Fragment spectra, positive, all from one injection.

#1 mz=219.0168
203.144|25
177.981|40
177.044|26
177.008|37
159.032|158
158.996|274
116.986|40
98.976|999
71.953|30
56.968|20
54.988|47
Likely metal adduct ion. Retention 70 s.

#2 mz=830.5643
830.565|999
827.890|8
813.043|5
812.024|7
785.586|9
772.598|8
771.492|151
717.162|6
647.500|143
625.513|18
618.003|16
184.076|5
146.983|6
Likely formula C46H82NO8P ([M+Na]+, ion C46H82NNaO8P+). Likely class: Glycerophospholipids. Retention 400 s.
Fragment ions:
m/z 830.565 precursor
m/z 771.492 C43H73NaO8P+ (loss of C3H9N)
m/z 146.983 C2H5NaO4P+

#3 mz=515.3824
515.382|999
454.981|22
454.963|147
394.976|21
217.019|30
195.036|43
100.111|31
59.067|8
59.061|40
Small ions: 100.111 C6H14N+, 59.061 C2H7N2+. Retention 407 s.

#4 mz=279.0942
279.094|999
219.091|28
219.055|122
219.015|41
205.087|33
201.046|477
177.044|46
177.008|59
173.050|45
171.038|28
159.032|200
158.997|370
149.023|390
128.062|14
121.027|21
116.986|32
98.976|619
Ion formula C18H16OP+; adduct and structure open. Some main peaks are unassigned, so the spectrum may be mixed. Retention 422 s.

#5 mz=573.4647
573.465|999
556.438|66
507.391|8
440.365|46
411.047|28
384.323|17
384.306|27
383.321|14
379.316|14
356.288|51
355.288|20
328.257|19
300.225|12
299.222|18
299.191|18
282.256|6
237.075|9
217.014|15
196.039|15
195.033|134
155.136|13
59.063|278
Tentative composition C35H66KO3+. Another ion of the same compound would help confirm this. Retention 444 s.

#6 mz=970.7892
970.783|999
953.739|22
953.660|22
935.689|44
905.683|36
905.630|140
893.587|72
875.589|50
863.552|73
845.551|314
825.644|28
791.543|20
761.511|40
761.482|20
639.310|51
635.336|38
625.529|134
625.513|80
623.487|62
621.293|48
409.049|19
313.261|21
Tentative composition C63H104NO6+. Retention 611 s.

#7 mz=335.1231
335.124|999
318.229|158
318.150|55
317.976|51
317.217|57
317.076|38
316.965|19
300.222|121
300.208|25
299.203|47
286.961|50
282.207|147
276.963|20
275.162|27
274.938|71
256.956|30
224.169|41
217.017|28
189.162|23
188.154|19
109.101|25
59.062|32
Ion formula C19H20NaO4+; adduct and structure open. Another ion of the same compound would help confirm this. Retention 709 s.

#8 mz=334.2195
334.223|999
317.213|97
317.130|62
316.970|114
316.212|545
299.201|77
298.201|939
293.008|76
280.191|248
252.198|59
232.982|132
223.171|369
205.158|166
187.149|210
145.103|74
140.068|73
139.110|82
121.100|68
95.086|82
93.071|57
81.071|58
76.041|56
Mass differences fit H2O to 316.212, 2 H2O to 298.201, 3 H2O to 280.191. Ranked ion formulas (unconfirmed): C16H32NO6+, score 0.76. Top candidate: [M+H]+ of C16H31NO6. If C16H32NO6+: main product ions: 316.212 C16H30NO5+, 298.201 C16H28NO4+, 280.191 C16H26NO3+, 252.198 C15H26NO2+, 223.171 C14H23O2+, 205.158 C14H21O+, 187.149 C14H19+, 95.086 C7H11+, 93.071 C7H9+. Retention 743 s.

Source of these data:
Source: Homo sapiens
Study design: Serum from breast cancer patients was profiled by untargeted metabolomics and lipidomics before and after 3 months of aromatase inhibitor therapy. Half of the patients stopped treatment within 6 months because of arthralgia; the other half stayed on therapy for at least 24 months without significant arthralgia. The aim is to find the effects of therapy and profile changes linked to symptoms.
Run details: material: serum; treatment: before aromatase inhibitor therapy; time: baseline; method: positive mode; clinical group: stopped therapy within 6 months due to arthralgia
Title: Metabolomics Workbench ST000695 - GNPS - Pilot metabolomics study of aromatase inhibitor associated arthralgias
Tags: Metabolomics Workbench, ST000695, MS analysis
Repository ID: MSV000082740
